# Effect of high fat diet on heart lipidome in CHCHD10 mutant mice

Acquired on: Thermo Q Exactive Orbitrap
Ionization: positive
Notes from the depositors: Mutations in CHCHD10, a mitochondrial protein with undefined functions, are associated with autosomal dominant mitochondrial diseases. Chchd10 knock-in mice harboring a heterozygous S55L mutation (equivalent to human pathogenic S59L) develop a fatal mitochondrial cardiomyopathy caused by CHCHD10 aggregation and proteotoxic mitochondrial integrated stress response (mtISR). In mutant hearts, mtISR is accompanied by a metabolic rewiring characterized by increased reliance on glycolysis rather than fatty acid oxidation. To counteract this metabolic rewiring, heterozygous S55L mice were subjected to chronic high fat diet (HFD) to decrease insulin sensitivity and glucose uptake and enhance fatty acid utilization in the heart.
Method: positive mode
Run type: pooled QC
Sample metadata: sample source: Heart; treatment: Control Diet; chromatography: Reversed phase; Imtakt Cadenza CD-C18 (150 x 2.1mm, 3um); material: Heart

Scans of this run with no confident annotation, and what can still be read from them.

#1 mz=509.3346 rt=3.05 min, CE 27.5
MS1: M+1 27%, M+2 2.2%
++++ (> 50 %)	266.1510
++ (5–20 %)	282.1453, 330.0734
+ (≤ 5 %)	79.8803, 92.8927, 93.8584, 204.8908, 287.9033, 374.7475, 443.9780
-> Ranked ion formulas (unconfirmed): C24H50N2O7P+ 0.16. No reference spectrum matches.

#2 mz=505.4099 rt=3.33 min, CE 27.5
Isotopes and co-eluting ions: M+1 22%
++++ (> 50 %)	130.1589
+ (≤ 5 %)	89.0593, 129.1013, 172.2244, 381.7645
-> Low-mass fragments fit 130.1589 C8H20N+. Ranked ion formulas (unconfirmed): C29H53N4O3+ 0.72. If right, neutral C29H52N4O3, [M+H]+. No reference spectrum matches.

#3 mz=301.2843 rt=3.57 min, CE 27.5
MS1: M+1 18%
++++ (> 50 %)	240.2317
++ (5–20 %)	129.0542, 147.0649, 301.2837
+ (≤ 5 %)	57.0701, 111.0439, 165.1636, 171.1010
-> Likely formula C17H36N2O2 ([M+H]+, ion C17H37N2O2+). (p = 0.72).
Structure candidates for C17H36N2O2 [M+H]+, most likely first: lauramidopropyl dimethylamine oxide, CCCCCCCCCCCC(=O)NCCC[N+](C)(C)[O-] (0.43) | N-[2-(2-hydroxyethylamino)ethyl]tridecanamide, CCCCCCCCCCCCC(=O)NCCNCCO (0.05) | something else (0.52)
Assigned peaks: m/z 240.2317 C15H30NO+ (C2H7NO lost) | m/z 301.2837 C17H37N2O2+ (precursor)

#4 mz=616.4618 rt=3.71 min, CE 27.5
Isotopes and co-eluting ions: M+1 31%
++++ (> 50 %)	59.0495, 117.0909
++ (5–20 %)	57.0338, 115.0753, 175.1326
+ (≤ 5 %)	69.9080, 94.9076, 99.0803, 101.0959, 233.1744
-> [M+NH4]+ of C30H62O11, probably PPG (10), CC(O)COC(C)COC(C)COC(C)COC(C)COC(C)COC(C)COC(C)COC(C)COC(C)CO. (p = 0.81).
Structure candidates for C30H62O11 [M+NH4]+, most likely first: PPG (10), CC(O)COC(C)COC(C)COC(C)COC(C)COC(C)COC(C)COC(C)COC(C)COC(C)CO (0.81) | CC(O)COC(C)COC(C)COC(C)COC(C)COCC(C)OCC(C)OCC(C)OCC(C)OCC(C)O (0.06) | something else (0.13)
Assigned peaks: m/z 57.0338 C3H5O+ | m/z 59.0495 C3H7O+ | m/z 99.0803 C6H11O+ | m/z 115.0753 C6H11O2+ | m/z 117.0909 C6H13O2+ | m/z 175.1326 C9H19O3+

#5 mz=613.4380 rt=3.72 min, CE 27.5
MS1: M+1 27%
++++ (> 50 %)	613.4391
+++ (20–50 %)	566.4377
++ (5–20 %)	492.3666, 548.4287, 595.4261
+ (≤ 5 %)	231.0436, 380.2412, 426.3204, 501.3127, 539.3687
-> Ranked ion formulas (unconfirmed): C31H62N2NaO8+ 0.23. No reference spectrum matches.

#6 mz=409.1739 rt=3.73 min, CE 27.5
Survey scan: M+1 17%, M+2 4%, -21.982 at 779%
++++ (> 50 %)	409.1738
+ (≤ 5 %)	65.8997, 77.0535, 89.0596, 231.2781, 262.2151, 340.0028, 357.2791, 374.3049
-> Tentative composition C21H26N2NaO5+. Another ion of the same compound would help confirm this.

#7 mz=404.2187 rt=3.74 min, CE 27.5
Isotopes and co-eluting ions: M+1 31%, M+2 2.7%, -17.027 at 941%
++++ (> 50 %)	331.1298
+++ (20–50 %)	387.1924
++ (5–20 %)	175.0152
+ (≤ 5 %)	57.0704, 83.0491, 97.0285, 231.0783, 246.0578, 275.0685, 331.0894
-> Reads as metal adduct ion. (p = 0.57)

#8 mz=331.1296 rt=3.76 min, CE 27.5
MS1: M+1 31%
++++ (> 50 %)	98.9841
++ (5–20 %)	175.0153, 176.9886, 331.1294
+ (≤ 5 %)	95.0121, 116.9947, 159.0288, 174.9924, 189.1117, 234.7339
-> Ranked ion formulas (unconfirmed): C15H24O6P+ 0.83. If right, neutral C15H23O6P, [M+H]+. Assuming C15H24O6P+: assigned ions: 175.0153 C6H8O4P+, 98.9841 H4O4P+. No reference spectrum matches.

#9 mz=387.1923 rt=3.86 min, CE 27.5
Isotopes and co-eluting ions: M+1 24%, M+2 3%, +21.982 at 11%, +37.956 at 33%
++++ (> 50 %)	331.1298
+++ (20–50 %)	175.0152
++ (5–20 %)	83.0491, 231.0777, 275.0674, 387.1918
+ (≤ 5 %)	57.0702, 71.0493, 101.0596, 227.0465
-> Tentative composition C21H27N2O5+. A better scan would help confirm this.

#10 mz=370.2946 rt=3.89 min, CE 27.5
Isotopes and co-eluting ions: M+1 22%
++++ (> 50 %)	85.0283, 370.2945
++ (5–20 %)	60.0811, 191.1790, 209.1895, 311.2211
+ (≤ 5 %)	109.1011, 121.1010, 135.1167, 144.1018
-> Likely formula C21H40NO4 ([M]+, ion C21H40NO4+). (p = 0.88).
Assigned peaks: m/z 60.0811 C3H10N+ | m/z 85.0283 C4H5O2+ | m/z 191.1790 C14H23+ | m/z 209.1895 C14H25O+ | m/z 311.2211 C18H31O4+ (C3H9N lost) | m/z 370.2945 C21H40NO4+ (precursor)

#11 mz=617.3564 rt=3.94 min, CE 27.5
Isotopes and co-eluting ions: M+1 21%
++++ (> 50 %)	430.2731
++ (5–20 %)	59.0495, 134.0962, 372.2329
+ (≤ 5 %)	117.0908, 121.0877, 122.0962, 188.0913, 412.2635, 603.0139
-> Low-mass fragments fit 134.0962 C9H12N+, 59.0495 C3H7O+. Ranked ion formulas (unconfirmed): C37H49N2O6+ 0.40. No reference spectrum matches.

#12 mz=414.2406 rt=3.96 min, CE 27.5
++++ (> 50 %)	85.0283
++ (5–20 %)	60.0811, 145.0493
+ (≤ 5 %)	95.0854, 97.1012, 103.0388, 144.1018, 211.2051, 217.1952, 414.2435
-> Ranked ion formulas (unconfirmed): C20H36N3O4S+ 0.50. If right, neutral C20H35N3O4S, [M+H]+. Assuming C20H36N3O4S+: fragments: 211.2051 C14H27O+, 145.0493 C6H9O4+, 144.1018 C7H14NO2+, 103.0388 C4H7O3+, 95.0854 C7H11+, 85.0283 C4H5O2+, 60.0811 C3H10N+. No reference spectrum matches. The spectrum may be mixed.

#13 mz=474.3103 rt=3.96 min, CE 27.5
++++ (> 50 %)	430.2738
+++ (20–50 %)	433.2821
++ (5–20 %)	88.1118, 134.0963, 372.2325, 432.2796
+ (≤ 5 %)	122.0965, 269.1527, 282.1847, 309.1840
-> Low-mass fragments fit 134.0963 C9H12N+, 88.1118 C5H14N+. Ranked ion formulas (unconfirmed): C30H40N3O2+ 0.42. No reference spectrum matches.

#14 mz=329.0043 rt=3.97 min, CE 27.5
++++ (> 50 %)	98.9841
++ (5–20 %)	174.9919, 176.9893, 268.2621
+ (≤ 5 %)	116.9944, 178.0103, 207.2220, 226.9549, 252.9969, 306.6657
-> Ranked ion formulas (unconfirmed): C6H11N4O8P2+ 0.11. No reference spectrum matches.

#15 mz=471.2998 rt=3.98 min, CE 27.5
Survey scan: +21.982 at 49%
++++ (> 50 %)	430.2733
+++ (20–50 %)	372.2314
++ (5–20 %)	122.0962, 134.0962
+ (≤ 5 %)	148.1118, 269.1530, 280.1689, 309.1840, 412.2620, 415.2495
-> Tentative composition C31H39N2O2+. (p = 0.70).
Assigned peaks: m/z 122.0962 C8H12N+ | m/z 134.0962 C9H12N+ | m/z 269.1530 C18H21O2+ | m/z 309.1840 C21H25O2+ | m/z 372.2314 C26H30NO+ (C5H9NO lost) | m/z 430.2733 C29H36NO2+ (C2H3N lost)
